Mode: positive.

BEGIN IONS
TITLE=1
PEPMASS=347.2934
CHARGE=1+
67.054 40 C5H7+
79.054 29 C6H7+
81.070 41 C6H9+
93.070 48 C7H9+
95.085 34 C7H11+
105.070 17 C8H9+
107.085 25 C8H11+
121.101 55 C9H13+
135.117 28 C10H15+
347.294 100 C23H39O2+ (precursor)
END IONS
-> Likely the lipid FA 23:4 (C23H38O2, [M+H]+). Retention time: 3.5 min.

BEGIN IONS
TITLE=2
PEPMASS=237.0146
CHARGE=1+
61.011 51 C2H5S+
81.070 6
86.006 37 C3H4NS+
95.085 5
120.081 6
152.016 82 C7H6NOS+ loss of C3H3NS
177.011 68 C8H5N2OS+ loss of C2H4S
191.027 16 C9H7N2OS+ loss of CH2S
193.973 11
237.015 100 C10H9N2OS2+ (precursor)
END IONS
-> Tentatively 2-(4,5-dihydro-1,3-thiazol-2-yl)-1,3-benzothiazol-6-ol, Oc1ccc2nc(C3=NCCS3)sc2c1 (C10H8N2OS2, [M+H]+). Retention time: 3.6 min.
Candidates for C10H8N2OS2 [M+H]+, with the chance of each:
2-(4,5-dihydro-1,3-thiazol-2-yl)-1,3-benzothiazol-6-ol, Oc1ccc2nc(C3=NCCS3)sc2c1 52%
2-(4,5-dihydro-1,3-thiazol-2-yl)-1,2-benzothiazol-3-one, O=c1c2ccccc2sn1C1=NCCS1 4%
2-(4,5-dihydro-1,3-thiazol-2-yl)-1,3-benzothiazol-4-ol, Oc1cccc2sc(C3=NCCS3)nc12 4%
not listed 40%

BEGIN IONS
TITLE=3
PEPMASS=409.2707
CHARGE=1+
55.055 8 C4H7+
57.034 9 C3H5O+
57.070 8 C4H9+
69.070 10 C5H9+
71.086 6 C5H11+
83.085 10 C6H11+
97.101 10 C7H13+
113.000 100 CH6O4P+
169.026 77 C4H10O5P+
184.073 13
END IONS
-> Likely formula C20H41O6P ([M+H]+, ion C20H42O6P+). Retention time: 3.6 min.
Candidates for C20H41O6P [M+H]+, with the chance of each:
CCCCCCCCCCCCCCCC1OCC(COP(=O)(O)OC)O1 (in silico) 19%
not listed 81%

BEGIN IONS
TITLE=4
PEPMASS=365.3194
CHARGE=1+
69.070 20 C5H9+
81.070 49 C6H9+
95.085 23 C7H11+
105.070 16 C8H9+
109.101 12 C8H13+
131.085 12 C10H11+
145.101 25 C11H13+
157.101 53 C12H13+
159.117 27 C12H15+
365.320 100 C27H41+ (precursor)
END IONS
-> Best ion formula, uncertain: C27H41+. Retention time: 3.6 min.
Candidates, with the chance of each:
alfacalcidol, C=C1C(=CC=C2CCCC3(C)C2CCC3C(C)CCCC(C)C)CC(O)CC1O as [M+H-2H2O]+ 30%
Calcidiol, C=C1CCC(O)CC1=CC=C1CCCC2(C)C1CCC2C(C)CCCC(C)(C)O as [M+H-2H2O]+ 7%
C=C1CCCCC1=CC=C1CCCC2(C)C1CCC2C(C)C=CCC1CC1 as [M+H]+ 6%
not listed 57%

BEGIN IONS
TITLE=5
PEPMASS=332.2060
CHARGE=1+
57.070 30 C4H9+
58.065 41 C3H8N+
72.081 18 C4H10N+
81.070 17 C6H9+
91.054 100 C7H7+
95.086 16 C7H11+
113.060 26 C6H9O2+
240.268 25
314.276 16
316.053 14
END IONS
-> Best ion formula, uncertain: C16H30NO6+. This scan alone may not settle the call. Retention time: 3.7 min.

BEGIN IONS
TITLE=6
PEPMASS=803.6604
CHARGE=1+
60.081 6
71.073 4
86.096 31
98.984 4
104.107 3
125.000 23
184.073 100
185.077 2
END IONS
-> By mass alone: 86.096 C5H12N+, 60.081 C3H10N+. No confident formula. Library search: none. Retention time: 3.7 min.

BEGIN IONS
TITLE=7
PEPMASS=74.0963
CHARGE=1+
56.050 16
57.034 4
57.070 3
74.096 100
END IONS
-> Best ion formula, uncertain: C4H12N+. Retention time: 3.7 min.

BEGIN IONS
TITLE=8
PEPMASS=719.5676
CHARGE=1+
60.081 6 C3H10N+
71.073 3
86.096 30 C5H12N+
98.984 3
104.107 4
125.000 22 C2H6O4P+
184.073 100 C5H15NO4P+
END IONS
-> Likely formula C39H79N2O7P ([M+H]+, ion C39H80N2O7P+). Retention time: 3.7 min.

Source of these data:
Species: Mus musculus
Mass spectrometer: Q Exactive
Preparation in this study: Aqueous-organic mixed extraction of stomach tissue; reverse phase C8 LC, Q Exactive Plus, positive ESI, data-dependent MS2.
Time: 89 days
Health: Chagas disease (infected)
Method: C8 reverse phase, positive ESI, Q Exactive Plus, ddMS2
Material: stomach tissue
Stomach position: middle
Study: Mice GIMap Stomach Positive
Accession: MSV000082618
